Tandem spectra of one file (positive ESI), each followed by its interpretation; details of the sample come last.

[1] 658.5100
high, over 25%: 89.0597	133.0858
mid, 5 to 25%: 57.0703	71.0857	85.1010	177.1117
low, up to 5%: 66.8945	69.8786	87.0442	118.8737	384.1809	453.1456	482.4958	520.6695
Tentatively C13-Alcohol-10-ethoxylate, CCCCCCCCCCCCCOCCOCCOCCOCCOCCOCCOCCOCCOCCOCCO or a related isomer (C33H68O11, [M+NH4]+). Likely class: Organooxygen compounds. (p = 0.52). Elutes at 4.8 min.
Assigned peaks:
57.0703 = C4H9+
71.0857 = C5H11+
85.1010 = C6H13+
87.0442 = C4H7O2+
89.0597 = C4H9O2+
133.0858 = C6H13O3+
177.1117 = C8H17O4+
Ranked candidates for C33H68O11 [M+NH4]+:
C13-Alcohol-10-ethoxylate, CCCCCCCCCCCCCOCCOCCOCCOCCOCCOCCOCCOCCOCCOCCO 38%
CC(C)CCCCCCCCCCOCCOCCOCCOCCOCCOCCOCCOCCOCCOCCO 4%
other 58%

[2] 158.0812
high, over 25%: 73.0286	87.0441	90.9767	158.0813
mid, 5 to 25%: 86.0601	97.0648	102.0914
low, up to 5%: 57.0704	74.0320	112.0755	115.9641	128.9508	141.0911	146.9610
Ion formula probably C7H12NO3+. (p = 0.81). Elutes at 4.6 min.
Assigned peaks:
73.0286 = C3H5O2+
86.0601 = C4H8NO+
87.0441 = C4H7O2+
97.0648 = C6H9O+
102.0914 = C5H12NO+
112.0755 = C6H10NO+
158.0813 = C7H12NO3+ precursor

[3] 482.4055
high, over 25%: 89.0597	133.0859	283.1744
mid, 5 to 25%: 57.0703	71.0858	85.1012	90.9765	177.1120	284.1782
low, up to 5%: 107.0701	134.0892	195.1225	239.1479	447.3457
C25H56NO7+; most likely C25H52O7 as [M+NH4]+. No structure assigned. (p = 0.82). Elutes at 4.8 min.
Assigned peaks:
57.0703 = C4H9+
71.0858 = C5H11+
85.1012 = C6H13+
283.1744 = C12H27O7+
Ranked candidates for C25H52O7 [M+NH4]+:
CCCCCCCCCCCCCOCCOCCOCCOCCOCCOCCO 13%
CCCCCCCCCCCC(C)OCCOCCOCCOCCOCCOCCO (in silico) 7%
other 80%

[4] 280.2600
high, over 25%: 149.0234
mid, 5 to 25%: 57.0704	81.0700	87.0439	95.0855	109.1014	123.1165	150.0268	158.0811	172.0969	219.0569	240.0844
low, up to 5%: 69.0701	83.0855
Small ions: 57.0704 C4H9+. Elutes at 4.7 min.

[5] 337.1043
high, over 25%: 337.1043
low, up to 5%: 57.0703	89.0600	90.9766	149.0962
Ion formula probably C18H18NaO5+. (p = 0.51). Elutes at 4.8 min.
Assigned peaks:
57.0703 = C4H9+
149.0962 = C10H13O+
337.1043 = C18H18NaO5+ precursor
Ranked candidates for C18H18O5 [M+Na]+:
CC#CC#CC=C1OC2(OC=CC2OC(=O)CC(C)C)C2OC12 10%
other 90%

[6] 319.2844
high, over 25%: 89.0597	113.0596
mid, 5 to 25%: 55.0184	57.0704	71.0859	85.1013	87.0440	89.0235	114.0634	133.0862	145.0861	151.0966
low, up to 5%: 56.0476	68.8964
Tentatively Triethylene Glycol Monododecyl Ether, CCCCCCCCCCCCOCCOCCOCCO or a related isomer (C18H38O4, [M+H]+). (p = 0.61). Elutes at 4.6 min.
Assigned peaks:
55.0184 = C3H3O+
57.0704 = C4H9+
71.0859 = C5H11+
85.1013 = C6H13+
87.0440 = C4H7O2+
89.0235 = C3H5O3+
113.0596 = C6H9O2+
145.0861 = C7H13O3+
151.0966 = C6H15O4+
Ranked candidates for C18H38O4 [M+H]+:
Triethylene Glycol Monododecyl Ether, CCCCCCCCCCCCOCCOCCOCCO 61%
other 39%

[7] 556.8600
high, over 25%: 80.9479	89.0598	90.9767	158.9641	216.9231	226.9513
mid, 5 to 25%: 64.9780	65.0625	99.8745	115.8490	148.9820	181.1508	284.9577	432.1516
Likely inorganic or metal-containing ion. (p = 0.80). Elutes at 4.8 min.

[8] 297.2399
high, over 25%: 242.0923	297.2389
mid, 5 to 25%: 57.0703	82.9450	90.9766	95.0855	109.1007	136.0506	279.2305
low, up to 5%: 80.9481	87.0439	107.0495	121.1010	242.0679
Ion formula C18H33O3+; adduct and structure open. This scan alone may not settle the call. Elutes at 4.6 min.

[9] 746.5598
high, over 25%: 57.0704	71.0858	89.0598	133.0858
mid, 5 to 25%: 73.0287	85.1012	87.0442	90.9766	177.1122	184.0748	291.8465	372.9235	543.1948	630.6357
C37H80NO13+; most likely C37H76O13 as [M+NH4]+. No structure assigned. This scan alone may not settle the call. (p = 0.71). Elutes at 4.6 min.
Assigned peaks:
57.0704 = C4H9+
71.0858 = C5H11+
73.0287 = C3H5O2+
85.1012 = C6H13+
87.0442 = C4H7O2+
89.0598 = C4H9O2+
133.0858 = C6H13O3+
177.1122 = C8H17O4+
184.0748 = C12H10NO+
Ranked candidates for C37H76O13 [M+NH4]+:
CCCCCCCCCCCCCOCCOCCOCCOCCOCCOCCOCCOCCOCCOCCOCCOCCO 24%
other 76%

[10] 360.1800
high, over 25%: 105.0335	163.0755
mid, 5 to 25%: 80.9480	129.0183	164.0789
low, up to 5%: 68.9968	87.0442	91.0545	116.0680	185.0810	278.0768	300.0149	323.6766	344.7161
Tentatively Di(propylene glycol) dibenzoate, CC(COCC(C)OC(=O)c1ccccc1)OC(=O)c1ccccc1 (C20H22O5, [M+NH4]+). Likely class: Benzene and substituted derivatives. (p = 0.61). Elutes at 4.7 min.
Assigned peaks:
105.0335 = C7H5O+
129.0183 = C5H5O4+
163.0755 = C10H11O2+
185.0810 = C9H13O4+
Ranked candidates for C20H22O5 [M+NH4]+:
Di(propylene glycol) dibenzoate, CC(COCC(C)OC(=O)c1ccccc1)OC(=O)c1ccccc1 61%
2-(2-benzoyloxypropoxy)propyl benzoate, CC(COC(=O)c1ccccc1)OCC(C)OC(=O)c1ccccc1 14%
2-(1-benzoyloxypropan-2-yloxy)propyl benzoate, CC(COC(=O)c1ccccc1)OC(C)COC(=O)c1ccccc1 6%
3-(3-benzoyloxypropoxy)propyl benzoate, O=C(OCCCOCCCOC(=O)c1ccccc1)c1ccccc1 4%
other 15%

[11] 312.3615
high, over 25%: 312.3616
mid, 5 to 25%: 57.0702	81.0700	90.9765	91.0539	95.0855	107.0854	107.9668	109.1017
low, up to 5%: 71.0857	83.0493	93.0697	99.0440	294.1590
Small ions: 109.1017 C8H13+, 71.0857 C5H11+, 57.0702 C4H9+. Elutes at 4.6 min.

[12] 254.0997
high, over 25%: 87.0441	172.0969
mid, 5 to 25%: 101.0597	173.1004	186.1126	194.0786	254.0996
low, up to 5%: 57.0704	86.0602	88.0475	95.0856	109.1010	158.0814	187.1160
Tentatively 2-[acetyl(2-acetyloxyethyl)amino]ethyl acetate, CC(=O)OCCN(CCOC(C)=O)C(C)=O (C10H17NO5, [M+Na]+). Likely class: Carboxylic acids and derivatives. (p = 0.65). Elutes at 4.7 min.
Assigned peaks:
87.0441 = C4H7O2+
101.0597 = C5H9O2+
172.0969 = C8H14NO3+
186.1126 = C9H16NO3+
194.0786 = C8H13NNaO3+
254.0996 = C10H17NNaO5+ precursor
Ranked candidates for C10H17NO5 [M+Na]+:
2-[acetyl(2-acetyloxyethyl)amino]ethyl acetate, CC(=O)OCCN(CCOC(C)=O)C(C)=O 65%
other 35%

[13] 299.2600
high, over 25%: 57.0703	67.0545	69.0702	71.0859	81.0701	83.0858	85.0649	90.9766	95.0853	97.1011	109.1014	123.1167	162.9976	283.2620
Ion formula C18H35O3+; adduct and structure open. (p = 0.95). Elutes at 4.8 min.
Assigned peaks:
57.0703 = C4H9+
67.0545 = C5H7+
69.0702 = C5H9+
71.0859 = C5H11+
81.0701 = C6H9+
83.0858 = C6H11+
85.0649 = C5H9O+
95.0853 = C7H11+
97.1011 = C7H13+
109.1014 = C8H13+
123.1167 = C9H15+

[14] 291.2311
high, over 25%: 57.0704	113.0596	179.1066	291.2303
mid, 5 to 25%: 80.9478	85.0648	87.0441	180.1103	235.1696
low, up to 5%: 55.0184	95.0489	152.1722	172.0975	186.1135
Ion formula probably C17H32NaO2+. This ion alone may not settle the call. Elutes at 4.8 min.

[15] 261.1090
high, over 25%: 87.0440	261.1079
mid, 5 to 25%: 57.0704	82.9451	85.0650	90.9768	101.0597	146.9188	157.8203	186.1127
C13H18NaO4+; most likely C13H18O4 as [M+Na]+. No structure assigned. This ion alone may not settle the call. (p = 0.74). Elutes at 4.8 min.
Assigned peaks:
57.0704 = C4H9+
85.0650 = C5H9O+
87.0440 = C4H7O2+
101.0597 = C5H9O2+
261.1079 = C13H18NaO4+ precursor

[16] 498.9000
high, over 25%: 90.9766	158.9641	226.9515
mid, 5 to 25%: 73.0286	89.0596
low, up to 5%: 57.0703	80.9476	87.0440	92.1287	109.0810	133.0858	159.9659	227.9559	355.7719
Probably not a sample metabolite as such: salt cluster ion, C7H3O10F6Na6+. (p = 0.96). Elutes at 4.7 min.

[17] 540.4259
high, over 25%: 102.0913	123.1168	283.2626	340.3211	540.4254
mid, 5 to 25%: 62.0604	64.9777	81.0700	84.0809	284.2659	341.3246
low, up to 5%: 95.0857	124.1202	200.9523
C31H58NO6+; most likely C31H57NO6 as [M+H]+. No structure assigned. (p = 0.80). Elutes at 4.6 min.
Assigned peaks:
62.0604 = C2H8NO+
81.0700 = C6H9+
84.0809 = C5H10N+
102.0913 = C5H12NO+
123.1168 = C9H15+
283.2626 = C18H35O2+
340.3211 = C21H42NO2+
540.4254 = C31H58NO6+ precursor
Ranked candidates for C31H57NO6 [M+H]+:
CCCCCCCCCCCCCCCC(=O)OCCN1C(C)(C)CC(OC(=O)CCC(=O)O)CC1(C)C (in silico) 23%
other 77%

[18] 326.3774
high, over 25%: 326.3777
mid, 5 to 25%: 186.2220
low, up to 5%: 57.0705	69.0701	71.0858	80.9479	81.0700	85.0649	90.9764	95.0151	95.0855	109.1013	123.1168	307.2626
Ion formula probably C22H48N+. Elutes at 4.7 min.

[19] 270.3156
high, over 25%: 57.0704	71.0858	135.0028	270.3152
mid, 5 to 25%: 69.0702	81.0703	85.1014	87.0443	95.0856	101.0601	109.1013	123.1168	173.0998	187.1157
Ion formula C18H40N+; adduct and structure open. This scan alone may not settle the call. Elutes at 4.8 min.

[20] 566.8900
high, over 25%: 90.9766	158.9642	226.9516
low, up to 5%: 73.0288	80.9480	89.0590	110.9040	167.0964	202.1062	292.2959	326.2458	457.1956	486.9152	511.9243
Likely inorganic or metal-containing ion. (p = 0.80). Elutes at 4.8 min.

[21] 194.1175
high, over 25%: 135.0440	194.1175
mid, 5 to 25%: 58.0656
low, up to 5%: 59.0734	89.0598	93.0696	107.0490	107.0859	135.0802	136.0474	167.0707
Tentatively (4-carboxyphenyl)methyl-trimethylazanium, C[N+](C)(C)Cc1ccc(C(=O)O)cc1 or a related isomer (C11H16NO2, [M]+). (p = 0.52). Elutes at 4.6 min.
Assigned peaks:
58.0656 = C3H8N+
107.0490 = C7H7O+
135.0440 = C8H7O2+
194.1175 = C11H16NO2+ precursor
Ranked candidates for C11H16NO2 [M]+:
(4-carboxyphenyl)methyl-trimethylazanium, C[N+](C)(C)Cc1ccc(C(=O)O)cc1 40%
(3-carboxyphenyl)methyl-trimethylazanium, C[N+](C)(C)Cc1cccc(C(=O)O)c1 6%
other 54%

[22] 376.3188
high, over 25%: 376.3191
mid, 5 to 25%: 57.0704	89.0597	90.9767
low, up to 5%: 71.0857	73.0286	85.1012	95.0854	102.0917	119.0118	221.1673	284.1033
Small ions: 89.0597 C4H9O2+, 85.1012 C6H13+, 73.0286 C3H5O2+, 71.0857 C5H11+, 57.0704 C4H9+. Commonly read as 89.0597 (polyethylene glycol unit), though other structures fit. Elutes at 4.6 min.

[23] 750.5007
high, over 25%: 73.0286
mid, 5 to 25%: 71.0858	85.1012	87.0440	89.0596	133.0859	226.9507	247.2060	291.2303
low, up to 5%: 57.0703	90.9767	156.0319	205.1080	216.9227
C38H72NO13+; most likely C38H68O13 as [M+NH4]+. No structure assigned. (p = 0.84). Elutes at 4.7 min.
Assigned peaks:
57.0703 = C4H9+
71.0858 = C5H11+
73.0286 = C3H5O2+
85.1012 = C6H13+
87.0440 = C4H7O2+
89.0596 = C4H9O2+
133.0859 = C6H13O3+
205.1080 = C9H17O5+
247.2060 = C17H27O+
291.2303 = C19H31O2+
Ranked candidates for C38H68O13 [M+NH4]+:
CCCCCCCCCc1ccc(OCCOCCOCCOCCOCCOCCOCCOCCOCCOCCOCCC(=O)O)cc1 13%
CCCCCCCCCc1ccc(OCCOCCOCCOCCOCCOCCOCCOCCOCCOCCOCC(=O)OC)cc1 10%
CCCCCCCCCc1ccc(OCCOCCOCCOCCOCCOCCOCCOCCOCCOCCOCCOC=O)cc1 (in silico) 10%
other 67%

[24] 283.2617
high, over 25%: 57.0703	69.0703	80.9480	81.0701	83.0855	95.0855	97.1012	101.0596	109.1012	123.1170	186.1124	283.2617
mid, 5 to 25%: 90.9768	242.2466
C18H35O2+; most likely C18H34O2 as [M+H]+. No structure assigned. (p = 0.78). Elutes at 4.8 min.
Assigned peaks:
57.0703 = C4H9+
69.0703 = C5H9+
81.0701 = C6H9+
83.0855 = C6H11+
95.0855 = C7H11+
97.1012 = C7H13+
101.0596 = C5H9O2+
109.1012 = C8H13+
123.1170 = C9H15+
283.2617 = C18H35O2+ precursor

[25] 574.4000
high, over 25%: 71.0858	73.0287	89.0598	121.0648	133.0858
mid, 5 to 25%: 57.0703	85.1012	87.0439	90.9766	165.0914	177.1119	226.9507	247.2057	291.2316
Tentatively CCCCCCCCCc1ccc(OCCOCCOCCOCCOCCOCCOCCC(=O)O)cc1 or a related isomer (C30H52O9, [M+NH4]+). (p = 0.52). Elutes at 4.7 min.
Assigned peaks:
57.0703 = C4H9+
71.0858 = C5H11+
73.0287 = C3H5O2+
85.1012 = C6H13+
87.0439 = C4H7O2+
89.0598 = C4H9O2+
121.0648 = C8H9O+
133.0858 = C6H13O3+
165.0914 = C10H13O2+
177.1119 = C8H17O4+
247.2057 = C17H27O+
291.2316 = C19H31O2+
Ranked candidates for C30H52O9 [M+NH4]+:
CCCCCCCCCc1ccc(OCCOCCOCCOCCOCCOCCOCCC(=O)O)cc1 21%
CCCCCCCCCc1ccc(OCCOCCOCCOCCOCCOCCOCCOC=O)cc1 (in silico) 5%
other 74%

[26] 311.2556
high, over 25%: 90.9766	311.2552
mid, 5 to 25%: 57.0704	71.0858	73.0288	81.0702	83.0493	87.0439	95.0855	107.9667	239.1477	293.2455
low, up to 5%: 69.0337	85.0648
Ion formula probably C19H35O3+. This scan alone may not settle the call. (p = 0.82). Elutes at 4.8 min.
Assigned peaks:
57.0704 = C4H9+
69.0337 = C4H5O+
71.0858 = C5H11+
73.0288 = C3H5O2+
81.0702 = C6H9+
83.0493 = C5H7O+
85.0648 = C5H9O+
87.0439 = C4H7O2+
95.0855 = C7H11+
293.2455 = C19H33O2+
311.2552 = C19H35O3+ precursor

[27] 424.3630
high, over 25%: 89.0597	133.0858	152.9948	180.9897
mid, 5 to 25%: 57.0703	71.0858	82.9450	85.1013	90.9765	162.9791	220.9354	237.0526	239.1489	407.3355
Ion formula probably C22H50NO6+. (p = 0.90). Elutes at 4.6 min.
Assigned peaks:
57.0703 = C4H9+
71.0858 = C5H11+
85.1013 = C6H13+
239.1489 = C10H23O6+
407.3355 = C22H47O6+

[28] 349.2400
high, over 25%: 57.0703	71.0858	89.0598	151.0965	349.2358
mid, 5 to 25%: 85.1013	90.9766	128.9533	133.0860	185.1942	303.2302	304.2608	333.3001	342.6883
Small ions: 89.0598 C4H9O2+, 85.1013 C6H13+, 71.0858 C5H11+, 57.0703 C4H9+. Commonly read as 89.0598 (polyethylene glycol unit), though other structures fit. Candidate ion formulas, none certain: C18H37O4S+ (score 0.17, explains 62%). Elutes at 4.7 min.

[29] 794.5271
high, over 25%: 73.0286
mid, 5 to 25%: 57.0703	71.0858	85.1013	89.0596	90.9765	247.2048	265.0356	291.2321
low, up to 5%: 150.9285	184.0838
C40H76NO14+; most likely C40H72O14 as [M+NH4]+. No structure assigned. (p = 0.80). Elutes at 4.6 min.
Assigned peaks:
57.0703 = C4H9+
71.0858 = C5H11+
73.0286 = C3H5O2+
85.1013 = C6H13+
89.0596 = C4H9O2+
247.2048 = C17H27O+
265.0356 = C12H9O7+
291.2321 = C19H31O2+
Ranked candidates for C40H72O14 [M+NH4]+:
CCCCCCCCCc1ccc(OCCOCCOCCOCCOCCOCCOCCOCCOCCOCCOCCOCC(=O)OC)cc1 12%
CCCCCCCCCc1ccc(OCCOCCOCCOCCOCCOCCOCCOCCOCCOCCOCCOCCC(=O)O)cc1 10%
CCCCCCCCCc1ccc(OCCOCCOCCOCCOCCOCCOCCOCCOCCOCCOCCOCCOC=O)cc1 (in silico) 6%
other 72%

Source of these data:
MS platform: Q Exactive
Run type: blank
Method: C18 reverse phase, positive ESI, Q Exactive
